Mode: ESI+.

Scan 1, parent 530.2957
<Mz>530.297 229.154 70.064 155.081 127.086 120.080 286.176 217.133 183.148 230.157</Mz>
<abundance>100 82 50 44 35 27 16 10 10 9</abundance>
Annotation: [M+H]+ of C27H39N5O6; a weak lead is CCC(C)C(NC(=O)C1CCCN1C(=O)CNC(=O)C1CCCN1C(=O)C(N)Cc1ccccc1)C(=O)O or something close to it. Estimated probability 0.53. Elutes at 4.7 min.
Candidates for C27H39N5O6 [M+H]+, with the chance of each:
  CCC(C)C(NC(=O)C1CCCN1C(=O)CNC(=O)C1CCCN1C(=O)C(N)Cc1ccccc1)C(=O)O 0.40
  CC(C)CC(NC(=O)C1CCCN1C(=O)CNC(=O)C1CCCN1C(=O)C(N)Cc1ccccc1)C(=O)O (in silico) 0.04
  not listed 0.56
Peak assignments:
  70.064: C4H8N+
  127.086: C6H11N2O+
  155.081: C7H11N2O2+
  217.133: C13H17N2O+
  229.154: C11H21N2O3+
  286.176: C13H24N3O4+
  530.297: precursor

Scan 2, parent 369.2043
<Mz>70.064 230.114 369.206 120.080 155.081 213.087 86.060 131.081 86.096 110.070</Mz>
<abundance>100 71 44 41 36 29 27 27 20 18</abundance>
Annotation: Low-mass fragments fit 86.096 C5H12N+, 86.060 C4H8NO+, 70.064 C4H8N+. Possible markers: 86.096 (leucine or isoleucine immonium), 70.064 (proline immonium). Formula: undetermined. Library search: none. Elutes at 4.7 min.

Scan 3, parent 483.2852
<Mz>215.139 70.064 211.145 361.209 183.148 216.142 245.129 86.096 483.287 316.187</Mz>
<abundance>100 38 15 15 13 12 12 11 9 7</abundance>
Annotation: Low-mass fragments fit 86.096 C5H12N+, 70.064 C4H8N+. Possible markers: 70.064 (proline immonium). Candidate ion formulas, none certain: C28H39N2O5+, score 0.15. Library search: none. Elutes at 4.7 min.

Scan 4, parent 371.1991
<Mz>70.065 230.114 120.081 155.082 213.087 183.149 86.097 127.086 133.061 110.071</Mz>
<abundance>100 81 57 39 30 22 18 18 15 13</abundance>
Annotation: Low-mass fragments fit 86.097 C5H12N+, 70.065 C4H8N+. Possible markers: 86.097 (leucine or isoleucine immonium), 70.065 (proline immonium). Candidate ion formulas, none certain: C18H31N2O4S+, score 0.14. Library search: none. Elutes at 4.7 min.

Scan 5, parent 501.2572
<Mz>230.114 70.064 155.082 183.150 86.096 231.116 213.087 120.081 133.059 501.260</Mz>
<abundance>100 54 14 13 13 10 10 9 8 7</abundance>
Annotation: Low-mass fragments fit 86.096 C5H12N+, 70.064 C4H8N+. Possible markers: 70.064 (proline immonium). Formula: undetermined. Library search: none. Elutes at 4.7 min.

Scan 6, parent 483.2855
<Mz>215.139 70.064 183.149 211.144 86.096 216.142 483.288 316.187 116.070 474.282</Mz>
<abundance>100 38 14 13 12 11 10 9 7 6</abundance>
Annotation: Low-mass fragments fit 116.070 C5H10NO2+, 86.096 C5H12N+, 70.064 C4H8N+. Possible markers: 70.064 (proline immonium). Candidate ion formulas, none certain: C28H39N2O5+, score 0.26. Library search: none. Elutes at 4.8 min.

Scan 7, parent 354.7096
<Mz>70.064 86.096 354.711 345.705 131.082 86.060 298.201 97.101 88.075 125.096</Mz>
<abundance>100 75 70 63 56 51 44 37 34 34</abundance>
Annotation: Low-mass fragments fit 97.101 C7H13+, 88.075 C4H10NO+, 86.096 C5H12N+, 86.060 C4H8NO+, 70.064 C4H8N+. Possible markers: 86.096 (leucine or isoleucine immonium), 70.064 (proline immonium). Formula: undetermined. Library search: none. Elutes at 4.8 min.

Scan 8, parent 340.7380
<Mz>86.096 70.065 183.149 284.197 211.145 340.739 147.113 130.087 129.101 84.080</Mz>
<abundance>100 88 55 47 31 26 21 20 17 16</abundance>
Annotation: Low-mass fragments fit 86.096 C5H12N+, 84.080 C5H10N+, 70.065 C4H8N+. Possible markers: 86.096 (leucine or isoleucine immonium), 84.080 (lysine or pipecolate immonium), 70.065 (proline immonium). Formula: undetermined. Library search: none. Elutes at 4.8 min.

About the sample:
Species: Burkholderia
Instrument: impact
Preparation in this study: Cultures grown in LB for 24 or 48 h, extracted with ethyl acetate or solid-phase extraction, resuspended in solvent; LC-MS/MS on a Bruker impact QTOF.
Run details: medium: LB; extract: solid-phase extraction; time: 24 h; strain: Burkholderia multivorans ATCC 17616
Study: Burkholderia trimethoprim LB
Tags: Burkholderia, Trimethoprim
Repository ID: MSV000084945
